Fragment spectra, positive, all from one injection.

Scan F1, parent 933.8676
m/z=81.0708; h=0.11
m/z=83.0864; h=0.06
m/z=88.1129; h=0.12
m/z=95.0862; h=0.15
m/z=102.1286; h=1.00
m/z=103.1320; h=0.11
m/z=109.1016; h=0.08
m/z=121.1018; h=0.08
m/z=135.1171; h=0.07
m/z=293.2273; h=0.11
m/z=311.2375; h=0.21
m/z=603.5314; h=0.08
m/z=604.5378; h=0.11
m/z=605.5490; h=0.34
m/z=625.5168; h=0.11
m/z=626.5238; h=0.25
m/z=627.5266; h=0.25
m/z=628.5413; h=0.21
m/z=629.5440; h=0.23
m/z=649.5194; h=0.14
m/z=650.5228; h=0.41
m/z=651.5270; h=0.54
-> Composition C59H114NO6+; not identified further. What was isolated is the M+1 isotope of that ion. The spectrum may be mixed. tR 16.9 min. Collision energy 25.

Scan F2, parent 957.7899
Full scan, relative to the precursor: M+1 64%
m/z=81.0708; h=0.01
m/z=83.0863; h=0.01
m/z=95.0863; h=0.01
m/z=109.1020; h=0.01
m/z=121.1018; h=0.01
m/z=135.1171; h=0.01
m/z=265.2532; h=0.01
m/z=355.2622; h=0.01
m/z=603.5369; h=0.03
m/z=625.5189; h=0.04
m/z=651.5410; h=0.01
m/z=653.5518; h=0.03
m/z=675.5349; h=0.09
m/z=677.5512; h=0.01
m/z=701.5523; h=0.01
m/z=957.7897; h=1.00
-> By mass alone: 121.1018 C9H13+, 109.1020 C8H13+, 95.0863 C7H11+, 83.0863 C6H11+, 81.0708 C6H9+. Formula: undetermined. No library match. tR 16.9 min. Collision energy 25.

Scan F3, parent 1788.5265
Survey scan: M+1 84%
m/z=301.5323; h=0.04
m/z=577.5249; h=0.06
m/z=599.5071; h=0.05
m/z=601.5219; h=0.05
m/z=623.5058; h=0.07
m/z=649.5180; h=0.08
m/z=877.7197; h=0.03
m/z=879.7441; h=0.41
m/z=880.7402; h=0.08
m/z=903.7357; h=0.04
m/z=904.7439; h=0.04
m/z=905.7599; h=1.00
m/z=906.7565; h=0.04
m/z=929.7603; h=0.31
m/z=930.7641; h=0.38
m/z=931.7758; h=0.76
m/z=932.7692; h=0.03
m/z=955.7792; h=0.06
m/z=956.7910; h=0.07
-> Composition C114H204NaO12+; not identified further. Another ion of the same compound would help confirm this. Much of the strong signal is not assigned to this ion. tR 16.9 min. Collision energy 25.

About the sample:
Organism: Mus musculus
Acquired on: Thermo Q Exactive Plus Orbitrap
Method: positive mode, reversed phase C18
Treatment: high-fat diet
Time: 16 weeks
Genotype: LBP overexpression knock-in (LBP KI/KI)
Material: liver
Sample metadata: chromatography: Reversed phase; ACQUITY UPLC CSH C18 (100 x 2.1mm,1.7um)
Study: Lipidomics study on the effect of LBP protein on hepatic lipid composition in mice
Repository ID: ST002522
